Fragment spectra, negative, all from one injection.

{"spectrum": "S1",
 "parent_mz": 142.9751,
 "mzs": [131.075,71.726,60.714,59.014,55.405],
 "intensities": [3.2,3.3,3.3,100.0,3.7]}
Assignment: Ion formula probably C2H4ClO5-. This ion alone may not settle the call. The spectrum may be mixed. Retention 15.6 min. Collision energy 35.

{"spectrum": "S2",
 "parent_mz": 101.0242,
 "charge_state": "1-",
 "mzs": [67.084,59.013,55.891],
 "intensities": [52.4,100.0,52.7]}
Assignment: Composition C4H5O3-; not identified further. A better scan would help confirm this. Retention 15.7 min. Collision energy 35.

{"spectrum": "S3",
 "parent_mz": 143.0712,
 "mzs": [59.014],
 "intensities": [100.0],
 "label": ["C2H3O2- (loss of C5H8O)"]}
Assignment: C7H11O3-; most likely C7H12O3 as [M-H]-. No structure assigned. A better scan would help confirm this. The spectrum may be mixed. Retention 15.6 min. Collision energy 35.

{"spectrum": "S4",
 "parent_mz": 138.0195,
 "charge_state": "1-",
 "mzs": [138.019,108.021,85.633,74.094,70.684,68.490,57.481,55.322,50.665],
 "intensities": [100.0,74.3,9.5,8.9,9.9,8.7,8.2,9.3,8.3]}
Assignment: C6H4NO3-; most likely C6H5NO3 as [M-H]-. No structure assigned. Retention 15.6 min. Collision energy 35.

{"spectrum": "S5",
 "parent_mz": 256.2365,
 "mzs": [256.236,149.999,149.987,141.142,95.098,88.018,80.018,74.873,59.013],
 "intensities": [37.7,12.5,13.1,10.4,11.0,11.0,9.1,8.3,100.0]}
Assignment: Composition C16H31O2-; not identified further. What was isolated is the M+1 isotope of that ion. Retention 15.6 min. Collision energy 35.

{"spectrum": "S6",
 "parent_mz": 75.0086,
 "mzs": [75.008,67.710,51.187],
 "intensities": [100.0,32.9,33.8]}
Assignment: Composition C2H3O3-; not identified further. A better scan would help confirm this. Retention 15.7 min. Collision energy 35.

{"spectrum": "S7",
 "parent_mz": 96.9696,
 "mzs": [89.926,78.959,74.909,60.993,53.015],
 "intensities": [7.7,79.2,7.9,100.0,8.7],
 "label": ["","CClO2- (loss of H2O)","","CHO3- (loss of HCl)",""]}
Assignment: CH2ClO3-; most likely CH3ClO3 as [M-H]-. No structure assigned. A better scan would help confirm this. Retention 15.6 min. Collision energy 35.
Ranked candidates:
- chloromethanetriol, OC(O)(O)Cl as [M-H]- (0.23)
- Carbonic acid, O=C(O)O as [M+Cl]- (0.06)
- something else (0.71)

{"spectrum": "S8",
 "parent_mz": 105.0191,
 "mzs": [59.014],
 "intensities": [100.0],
 "label": ["C2H3O2- (loss of CH2O2)"]}
Assignment: Ion formula probably C3H5O4-. Retention 15.6 min. Collision energy 35.

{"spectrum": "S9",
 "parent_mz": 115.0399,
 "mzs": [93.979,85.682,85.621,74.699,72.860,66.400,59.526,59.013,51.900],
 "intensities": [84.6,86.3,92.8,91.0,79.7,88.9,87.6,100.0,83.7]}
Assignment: Composition C5H7O3-; not identified further. A better scan would help confirm this. Much of the strong signal is not assigned to this ion. The spectrum may be mixed. Retention 15.6 min. Collision energy 35.

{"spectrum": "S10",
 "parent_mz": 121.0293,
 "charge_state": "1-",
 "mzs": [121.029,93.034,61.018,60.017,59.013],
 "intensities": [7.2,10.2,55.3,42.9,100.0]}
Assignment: C7H5O2-; most likely C7H6O2 as [M-H]-. No structure assigned. Retention 15.7 min. Collision energy 35.

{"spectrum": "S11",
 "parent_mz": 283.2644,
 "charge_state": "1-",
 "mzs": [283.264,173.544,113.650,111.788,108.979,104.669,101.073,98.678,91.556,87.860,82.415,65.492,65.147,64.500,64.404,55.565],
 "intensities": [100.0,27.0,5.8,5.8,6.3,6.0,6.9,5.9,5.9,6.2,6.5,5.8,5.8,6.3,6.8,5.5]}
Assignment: Ion formula probably C18H35O2-. A better scan would help confirm this. Retention 15.7 min. Collision energy 35.

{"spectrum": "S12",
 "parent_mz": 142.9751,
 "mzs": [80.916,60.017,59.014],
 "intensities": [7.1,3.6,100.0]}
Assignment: Ion formula probably C2H4ClO5-. This ion alone may not settle the call. The spectrum may be mixed. Retention 15.7 min. Collision energy 35.

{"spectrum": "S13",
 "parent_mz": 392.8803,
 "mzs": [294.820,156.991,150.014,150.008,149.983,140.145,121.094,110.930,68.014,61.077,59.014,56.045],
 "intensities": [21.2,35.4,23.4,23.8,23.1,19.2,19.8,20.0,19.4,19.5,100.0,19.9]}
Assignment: Unassigned. Retention 15.7 min. Collision energy 35.

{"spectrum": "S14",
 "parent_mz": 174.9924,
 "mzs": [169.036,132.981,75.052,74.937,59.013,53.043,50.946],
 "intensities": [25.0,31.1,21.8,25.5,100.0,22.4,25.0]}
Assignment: Neutral losses: C2H2O to 132.981. Retention 15.7 min. Collision energy 35.

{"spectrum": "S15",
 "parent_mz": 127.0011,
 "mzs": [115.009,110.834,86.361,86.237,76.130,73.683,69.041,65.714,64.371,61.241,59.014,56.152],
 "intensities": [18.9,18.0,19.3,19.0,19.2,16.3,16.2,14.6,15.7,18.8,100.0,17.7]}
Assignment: Ion formula probably C3H4NaO4-. This ion alone may not settle the call. Much of the strong signal is not assigned to this ion. Retention 15.7 min. Collision energy 35.

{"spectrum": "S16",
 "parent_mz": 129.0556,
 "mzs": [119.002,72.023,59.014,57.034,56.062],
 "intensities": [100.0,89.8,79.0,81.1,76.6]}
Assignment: Composition C6H9O3-; not identified further. A better scan would help confirm this. Retention 15.6 min. Collision energy 35.

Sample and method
Species: Vibrio cholerae
Acquired on: Thermo Fusion Orbitrap
Sample: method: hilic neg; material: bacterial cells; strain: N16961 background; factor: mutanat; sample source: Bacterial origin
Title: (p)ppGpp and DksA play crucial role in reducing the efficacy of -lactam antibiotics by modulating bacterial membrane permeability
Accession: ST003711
